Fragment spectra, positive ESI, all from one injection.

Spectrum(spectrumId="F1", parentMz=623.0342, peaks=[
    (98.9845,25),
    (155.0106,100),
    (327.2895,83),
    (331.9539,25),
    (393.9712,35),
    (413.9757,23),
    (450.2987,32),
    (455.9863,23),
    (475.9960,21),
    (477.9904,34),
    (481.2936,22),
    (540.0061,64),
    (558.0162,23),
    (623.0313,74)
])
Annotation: No formula scored well. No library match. RT = 11.3 min

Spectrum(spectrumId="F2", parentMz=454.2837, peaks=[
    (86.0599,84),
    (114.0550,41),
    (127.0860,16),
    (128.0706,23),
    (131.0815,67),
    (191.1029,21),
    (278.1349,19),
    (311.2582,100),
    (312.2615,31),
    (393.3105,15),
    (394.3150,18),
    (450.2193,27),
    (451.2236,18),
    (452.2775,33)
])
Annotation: Small ions: 131.0815 C5H11N2O2+, 128.0706 C6H10NO2+, 114.0550 C5H8NO2+, 86.0599 C4H8NO+. No formula scored well. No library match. RT = 12.0 min

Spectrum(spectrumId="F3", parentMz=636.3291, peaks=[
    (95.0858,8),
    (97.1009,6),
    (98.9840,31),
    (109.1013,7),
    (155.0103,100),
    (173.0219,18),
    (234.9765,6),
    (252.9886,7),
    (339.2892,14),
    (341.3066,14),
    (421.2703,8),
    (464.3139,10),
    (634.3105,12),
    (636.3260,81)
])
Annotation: Small ions: 109.1013 C8H13+, 97.1009 C7H13+, 95.0858 C7H11+. No formula scored well. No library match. RT = 12.1 min

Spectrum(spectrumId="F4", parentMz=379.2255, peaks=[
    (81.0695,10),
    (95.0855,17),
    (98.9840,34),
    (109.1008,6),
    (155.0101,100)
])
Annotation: Ion formula probably C18H36O6P+. Estimated probability 0.59. RT = 12.2 min.
Fragment ions: 81.0695 C6H9+; 95.0855 C7H11+; 98.9840 H4O4P+; 109.1008 C8H13+; 155.0101 C3H8O5P+

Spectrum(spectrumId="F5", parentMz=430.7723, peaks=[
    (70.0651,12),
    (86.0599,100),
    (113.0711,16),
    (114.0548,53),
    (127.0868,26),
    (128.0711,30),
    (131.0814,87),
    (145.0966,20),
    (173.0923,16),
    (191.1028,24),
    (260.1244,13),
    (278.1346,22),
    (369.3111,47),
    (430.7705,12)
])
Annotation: Small ions: 173.0923 C7H13N2O3+, 145.0966 C6H13N2O2+, 131.0814 C5H11N2O2+, 128.0711 C6H10NO2+, 127.0868 C6H11N2O+, 114.0548 C5H8NO2+, 113.0711 C5H9N2O+, 86.0599 C4H8NO+, 70.0651 C4H8N+. No formula scored well. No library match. RT = 12.4 min

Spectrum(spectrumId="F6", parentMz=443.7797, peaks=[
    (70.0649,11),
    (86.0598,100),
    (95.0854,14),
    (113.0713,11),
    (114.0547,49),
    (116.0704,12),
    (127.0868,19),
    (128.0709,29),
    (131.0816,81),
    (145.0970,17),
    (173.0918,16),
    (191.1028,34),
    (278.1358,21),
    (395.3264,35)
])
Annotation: Small ions: 173.0918 C7H13N2O3+, 145.0970 C6H13N2O2+, 131.0816 C5H11N2O2+, 128.0709 C6H10NO2+, 127.0868 C6H11N2O+, 116.0704 C5H10NO2+, 114.0547 C5H8NO2+, 113.0713 C5H9N2O+, 95.0854 C7H11+, 86.0598 C4H8NO+, 70.0649 C4H8N+. No formula scored well. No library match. RT = 12.5 min

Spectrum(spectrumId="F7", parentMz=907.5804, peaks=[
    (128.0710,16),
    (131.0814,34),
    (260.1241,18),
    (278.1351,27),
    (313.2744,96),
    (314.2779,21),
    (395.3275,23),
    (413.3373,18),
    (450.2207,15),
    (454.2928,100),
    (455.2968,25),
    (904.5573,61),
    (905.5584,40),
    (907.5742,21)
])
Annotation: Ion formula probably C42H89N2O14P2+. Estimated probability 0.80. RT = 12.7 min.
Fragment ions: 128.0710 C6H10NO2+; 131.0814 C5H11N2O2+; 313.2744 C19H37O3+; 413.3373 C23H45N2O4+; 454.2928 C21H45NO7P+; 907.5742 precursor

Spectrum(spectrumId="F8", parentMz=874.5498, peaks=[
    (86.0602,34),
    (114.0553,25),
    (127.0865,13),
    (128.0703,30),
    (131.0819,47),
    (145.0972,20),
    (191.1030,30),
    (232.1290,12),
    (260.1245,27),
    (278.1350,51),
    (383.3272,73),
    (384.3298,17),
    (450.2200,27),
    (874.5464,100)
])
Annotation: Small ions: 145.0972 C6H13N2O2+, 131.0819 C5H11N2O2+, 128.0703 C6H10NO2+, 127.0865 C6H11N2O+, 114.0553 C5H8NO2+, 86.0602 C4H8NO+. No formula scored well. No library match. RT = 12.8 min

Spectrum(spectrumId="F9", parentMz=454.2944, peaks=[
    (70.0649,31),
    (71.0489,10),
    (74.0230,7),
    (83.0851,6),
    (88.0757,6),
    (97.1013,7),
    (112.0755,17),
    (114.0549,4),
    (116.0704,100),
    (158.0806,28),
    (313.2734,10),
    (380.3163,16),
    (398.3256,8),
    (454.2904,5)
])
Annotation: Losses from the precursor: C2H8NO4P to 313.2734. Small ions: 116.0704 C5H10NO2+, 112.0755 C6H10NO+, 97.1013 C7H13+, 88.0757 C4H10NO+, 83.0851 C6H11+, 74.0230 C2H4NO2+, 71.0489 C4H7O+, 70.0649 C4H8N+. Commonly read as 70.0649 (proline immonium), though other structures fit. Candidate ion formulas, none certain: C21H45NO7P+, score 0.50; C28H40NO4+, score 0.10. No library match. RT = 13.2 min

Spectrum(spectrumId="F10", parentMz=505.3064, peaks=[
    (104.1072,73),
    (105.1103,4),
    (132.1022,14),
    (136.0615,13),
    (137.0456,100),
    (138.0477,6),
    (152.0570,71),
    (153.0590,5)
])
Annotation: Small ions: 137.0456 C5H5N4O+, 136.0615 C5H6N5+, 132.1022 C6H14NO2+, 104.1072 C5H14NO+. Commonly read as 104.1072 (choline), though other structures fit. No formula scored well. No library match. RT = 13.3 min

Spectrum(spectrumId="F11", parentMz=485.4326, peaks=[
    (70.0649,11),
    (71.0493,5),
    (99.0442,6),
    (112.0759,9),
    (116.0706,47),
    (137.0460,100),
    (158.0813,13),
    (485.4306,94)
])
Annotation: Small ions: 158.0813 C7H12NO3+, 137.0460 C5H5N4O+, 116.0706 C5H10NO2+, 112.0759 C6H10NO+, 99.0442 C5H7O2+, 71.0493 C4H7O+, 70.0649 C4H8N+. No formula scored well. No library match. RT = 14.4 min

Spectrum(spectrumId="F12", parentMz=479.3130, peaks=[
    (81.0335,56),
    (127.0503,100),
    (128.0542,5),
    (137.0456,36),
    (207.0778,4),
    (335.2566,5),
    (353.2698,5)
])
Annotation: Ion formula probably C26H43N2O6+. Estimated probability 0.67. RT = 14.6 min.
Fragment ions: 81.0335 C5H5O+; 127.0503 C5H7N2O2+; 335.2566 C21H35O3+; 353.2698 C21H37O4+
Candidates for C26H42N2O6 [M+H]+, with the chance of each: CCCCCCC=CCCCCCCCC(=O)OCC1OC(n2cc(C)c(=O)[nH]c2=O)CC1O (in silico) (12%); other (88%)

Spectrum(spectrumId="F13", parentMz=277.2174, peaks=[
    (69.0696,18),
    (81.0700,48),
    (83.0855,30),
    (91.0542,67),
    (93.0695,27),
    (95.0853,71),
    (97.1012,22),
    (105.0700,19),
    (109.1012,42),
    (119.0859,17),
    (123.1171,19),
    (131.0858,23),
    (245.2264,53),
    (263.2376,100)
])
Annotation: Composition C18H29O2+; not identified further. Estimated probability 0.99. RT = 14.8 min.
Fragment ions: 69.0696 C5H9+; 81.0700 C6H9+; 83.0855 C6H11+; 91.0542 C7H7+; 93.0695 C7H9+; 95.0853 C7H11+; 97.1012 C7H13+; 105.0700 C8H9+; 109.1012 C8H13+; 119.0859 C9H11+; 123.1171 C9H15+; 131.0858 C10H11+
Candidates for C18H28O2 [M+H]+, with the chance of each: 12-Phenyldodecanoic acid, O=C(O)CCCCCCCCCCCc1ccccc1 (29%); other (71%)

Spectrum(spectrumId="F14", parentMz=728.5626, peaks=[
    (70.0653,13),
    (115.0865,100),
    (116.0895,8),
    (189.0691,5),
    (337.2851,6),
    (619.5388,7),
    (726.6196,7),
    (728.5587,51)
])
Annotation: Small ions: 115.0865 C5H11N2O+, 70.0653 C4H8N+. No formula scored well. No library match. RT = 15.4 min

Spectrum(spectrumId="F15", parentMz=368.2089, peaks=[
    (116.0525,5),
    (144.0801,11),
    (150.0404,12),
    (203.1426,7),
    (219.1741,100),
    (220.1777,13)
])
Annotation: Small ions: 144.0801 C10H10N+. No formula scored well. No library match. RT = 16.1 min

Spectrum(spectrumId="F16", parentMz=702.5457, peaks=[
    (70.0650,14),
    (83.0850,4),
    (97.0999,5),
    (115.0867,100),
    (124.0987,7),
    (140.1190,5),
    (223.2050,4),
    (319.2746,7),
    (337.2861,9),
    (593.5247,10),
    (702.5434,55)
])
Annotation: Small ions: 115.0867 C5H11N2O+, 70.0650 C4H8N+. No formula scored well. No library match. RT = 16.5 min

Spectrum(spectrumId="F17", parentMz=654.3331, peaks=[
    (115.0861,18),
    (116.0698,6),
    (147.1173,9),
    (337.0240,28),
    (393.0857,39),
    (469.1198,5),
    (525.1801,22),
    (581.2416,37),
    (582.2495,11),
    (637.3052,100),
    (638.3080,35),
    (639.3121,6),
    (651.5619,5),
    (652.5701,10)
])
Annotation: Ion formula probably C33H54NO8P2+. Another ion of the same compound would help confirm this. Estimated probability 0.74. RT = 16.7 min.
Fragment ions: 147.1173 C11H15+; 337.0240 C11H15O8P2+; 393.0857 C15H23O8P2+; 525.1801 C25H35O8P2+; 581.2416 C29H43O8P2+ (loss of C4H11N); 582.2495 C29H44O8P2+•; 637.3052 C33H51O8P2+ (loss of NH3)

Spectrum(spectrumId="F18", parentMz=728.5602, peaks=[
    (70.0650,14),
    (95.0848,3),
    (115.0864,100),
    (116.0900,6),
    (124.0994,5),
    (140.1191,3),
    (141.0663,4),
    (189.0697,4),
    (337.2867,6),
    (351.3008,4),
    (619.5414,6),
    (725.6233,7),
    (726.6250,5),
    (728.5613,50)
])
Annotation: Small ions: 115.0864 C5H11N2O+, 70.0650 C4H8N+. No formula scored well. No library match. RT = 16.9 min

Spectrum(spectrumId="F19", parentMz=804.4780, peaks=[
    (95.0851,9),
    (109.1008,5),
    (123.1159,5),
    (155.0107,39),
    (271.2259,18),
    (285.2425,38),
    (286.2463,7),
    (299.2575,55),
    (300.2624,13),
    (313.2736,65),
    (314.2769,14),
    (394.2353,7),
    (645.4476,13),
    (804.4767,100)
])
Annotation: Small ions: 109.1008 C8H13+, 95.0851 C7H11+. No formula scored well. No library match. RT = 16.9 min

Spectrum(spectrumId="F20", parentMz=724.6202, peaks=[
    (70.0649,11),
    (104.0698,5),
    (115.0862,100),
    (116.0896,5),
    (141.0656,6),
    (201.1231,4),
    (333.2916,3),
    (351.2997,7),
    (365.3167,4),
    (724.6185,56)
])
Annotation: Small ions: 141.0656 C6H9N2O2+, 115.0862 C5H11N2O+, 70.0649 C4H8N+. No formula scored well. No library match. RT = 17.2 min

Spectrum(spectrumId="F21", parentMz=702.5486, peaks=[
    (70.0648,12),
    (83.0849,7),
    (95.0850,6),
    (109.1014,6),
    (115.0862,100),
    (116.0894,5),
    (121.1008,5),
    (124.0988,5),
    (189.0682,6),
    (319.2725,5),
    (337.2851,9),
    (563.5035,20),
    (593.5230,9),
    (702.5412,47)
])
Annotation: Small ions: 115.0862 C5H11N2O+, 109.1014 C8H13+, 95.0850 C7H11+, 83.0849 C6H11+, 70.0648 C4H8N+. No formula scored well. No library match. RT = 17.3 min

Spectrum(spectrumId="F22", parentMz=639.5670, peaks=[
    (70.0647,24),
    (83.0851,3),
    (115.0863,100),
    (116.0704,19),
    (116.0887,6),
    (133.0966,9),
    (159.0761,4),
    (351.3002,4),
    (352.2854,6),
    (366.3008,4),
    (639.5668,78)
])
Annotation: Likely formula C38H74N2O5 ([M+H]+, ion C38H75N2O5+). Estimated probability 1.00. RT = 17.5 min.
Fragment ions: 70.0647 C4H8N+; 115.0863 C5H11N2O+; 116.0704 C5H10NO2+; 133.0966 C5H13N2O2+; 352.2854 C21H38NO3+; 366.3008 C22H40NO3+; 639.5668 precursor
Candidates for C38H74N2O5 [M+H]+, with the chance of each: CCCCCCCCCCCCCCCCC(=O)OC(CCCCCCCCCCCCC)CC(=O)NC(CCCN)C(=O)O (in silico) (8%); CCCCCCCCCCCCCCCCC(=O)OC(CCCCCCCC)CCCCCCC(=O)NC(CCCN)C(=O)O (3%); CC(C)CCCCCCCCCCCCCC(=O)OC(CCCCCCCCCCC(C)C)CC(=O)NC(CCCN)C(=O)O (in silico) (3%); other (86%)

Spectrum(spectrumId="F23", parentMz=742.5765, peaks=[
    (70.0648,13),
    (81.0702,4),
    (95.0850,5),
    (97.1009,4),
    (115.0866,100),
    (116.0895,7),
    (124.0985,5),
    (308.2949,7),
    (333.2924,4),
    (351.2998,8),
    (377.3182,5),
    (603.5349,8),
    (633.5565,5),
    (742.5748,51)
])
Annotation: Small ions: 115.0866 C5H11N2O+, 70.0648 C4H8N+. No formula scored well. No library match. RT = 17.8 min

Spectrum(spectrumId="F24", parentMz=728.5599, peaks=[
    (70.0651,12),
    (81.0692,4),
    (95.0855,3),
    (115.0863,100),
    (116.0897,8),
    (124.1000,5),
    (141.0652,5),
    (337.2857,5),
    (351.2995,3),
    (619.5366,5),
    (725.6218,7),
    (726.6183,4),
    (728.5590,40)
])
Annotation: Small ions: 141.0652 C6H9N2O2+, 115.0863 C5H11N2O+, 70.0651 C4H8N+. No formula scored well. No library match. RT = 17.9 min

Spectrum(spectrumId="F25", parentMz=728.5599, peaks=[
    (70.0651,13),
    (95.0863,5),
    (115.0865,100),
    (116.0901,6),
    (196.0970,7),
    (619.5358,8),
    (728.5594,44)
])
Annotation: Small ions: 115.0865 C5H11N2O+, 70.0651 C4H8N+. No formula scored well. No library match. RT = 18.6 min

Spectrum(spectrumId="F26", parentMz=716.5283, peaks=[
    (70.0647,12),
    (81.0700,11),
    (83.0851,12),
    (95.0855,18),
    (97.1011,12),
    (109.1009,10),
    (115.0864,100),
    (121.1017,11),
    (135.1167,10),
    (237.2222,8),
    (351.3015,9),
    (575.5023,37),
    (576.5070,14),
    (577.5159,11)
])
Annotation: Composition C39H75NO8P+; not identified further. Estimated probability 0.99. RT = 19.2 min.
Fragment ions: 70.0647 C4H8N+; 81.0700 C6H9+; 83.0851 C6H11+; 95.0855 C7H11+; 97.1011 C7H13+; 109.1009 C8H13+; 121.1017 C9H13+; 135.1167 C10H15+; 351.3015 C19H44O3P+; 575.5023 C37H67O4+

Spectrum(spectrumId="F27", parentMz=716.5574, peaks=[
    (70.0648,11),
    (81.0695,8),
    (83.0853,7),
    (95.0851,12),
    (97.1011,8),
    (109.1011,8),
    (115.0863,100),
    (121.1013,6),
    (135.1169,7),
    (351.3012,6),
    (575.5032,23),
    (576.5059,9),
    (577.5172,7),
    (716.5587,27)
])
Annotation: Small ions: 135.1169 C10H15+, 121.1013 C9H13+, 115.0863 C5H11N2O+, 109.1011 C8H13+, 97.1011 C7H13+, 95.0851 C7H11+, 83.0853 C6H11+, 81.0695 C6H9+, 70.0648 C4H8N+. No formula scored well. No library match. RT = 19.4 min

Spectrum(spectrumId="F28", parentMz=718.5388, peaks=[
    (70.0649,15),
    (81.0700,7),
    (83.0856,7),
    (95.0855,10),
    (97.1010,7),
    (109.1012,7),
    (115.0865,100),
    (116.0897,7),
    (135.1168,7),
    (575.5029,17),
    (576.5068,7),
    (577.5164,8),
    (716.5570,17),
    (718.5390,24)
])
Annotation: Composition C39H77NO8P+; not identified further. A better scan would help confirm this. Much of the strong signal is not assigned to this ion. RT = 19.5 min

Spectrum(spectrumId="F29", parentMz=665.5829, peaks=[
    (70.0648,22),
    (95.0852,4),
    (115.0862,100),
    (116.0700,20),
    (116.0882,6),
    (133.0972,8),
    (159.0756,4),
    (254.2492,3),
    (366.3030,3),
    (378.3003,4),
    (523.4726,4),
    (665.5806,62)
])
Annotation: Tentatively CCCCCCCCCC=CCCCCCCCCCC(=O)OC(CCCCCC)CCCCCCC(=O)NC(CCCN)C(=O)O or a related isomer (C40H76N2O5, [M+H]+). Estimated probability 0.52. RT = 19.8 min.
Fragment ions: 70.0648 C4H8N+; 95.0852 C7H11+; 115.0862 C5H11N2O+; 116.0700 C5H10NO2+; 133.0972 C5H13N2O2+; 523.4726 C33H63O4+; 665.5806 precursor

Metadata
Organism: Vibrio coralliilyticus
Acquired on: impact II
Extract: fresh (wet) material
Material: bacterial culture from coral isolate
Accession: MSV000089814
